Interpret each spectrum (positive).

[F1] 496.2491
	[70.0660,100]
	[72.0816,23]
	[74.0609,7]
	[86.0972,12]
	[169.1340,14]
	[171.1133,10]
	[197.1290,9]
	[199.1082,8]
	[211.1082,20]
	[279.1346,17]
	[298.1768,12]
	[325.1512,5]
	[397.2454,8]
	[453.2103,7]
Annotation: Low-mass fragments fit 171.1133 C8H15N2O2+, 169.1340 C9H17N2O+, 86.0972 C5H12N+. Retention time: 11.5 min.

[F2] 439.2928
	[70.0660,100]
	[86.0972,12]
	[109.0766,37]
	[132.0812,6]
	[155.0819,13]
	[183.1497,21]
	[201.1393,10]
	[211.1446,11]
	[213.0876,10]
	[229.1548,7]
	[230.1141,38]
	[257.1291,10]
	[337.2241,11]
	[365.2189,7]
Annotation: C22H39N4O5+; most likely C22H38N4O5 as [M+H]+. No structure assigned. Retention time: 11.5 min.
Annotated peaks: 365.2189 C18H29N4O4+ (loss of C4H10O); 337.2241 C17H29N4O3+; 230.1141 C9H16N3O4+; 229.1548 C11H21N2O3+; 213.0876 C9H13N2O4+; 211.1446 C11H19N2O2+; 201.1393 C13H17N2+; 183.1497 C10H19N2O+; 155.0819 C7H11N2O2+; 132.0812 C9H10N+; 109.0766 C6H9N2+; 86.0972 C5H12N+; 70.0660 C4H8N+

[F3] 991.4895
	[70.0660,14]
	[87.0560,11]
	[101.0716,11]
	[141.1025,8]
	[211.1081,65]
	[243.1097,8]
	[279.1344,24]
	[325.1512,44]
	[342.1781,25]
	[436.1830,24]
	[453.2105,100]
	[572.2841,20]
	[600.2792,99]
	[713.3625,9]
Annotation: Tentative composition C48H67N10O13+. Retention time: 11.5 min.
Annotated peaks: 279.1344 C14H19N2O4+; 243.1097 C9H15N4O4+; 211.1081 C10H15N2O3+; 141.1025 C7H13N2O+; 101.0716 C4H9N2O+; 87.0560 C3H7N2O+; 70.0660 C4H8N+

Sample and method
Source: Pseudomonas baetica
Instrument: Q Exactive
Preparation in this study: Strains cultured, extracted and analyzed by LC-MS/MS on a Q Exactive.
Strain: 04-6(1)
Dataset: Tiny Earth JGI strains Batch 1
Tags: Tiny Earth, JGI, Antibiotic Discovery
MassIVE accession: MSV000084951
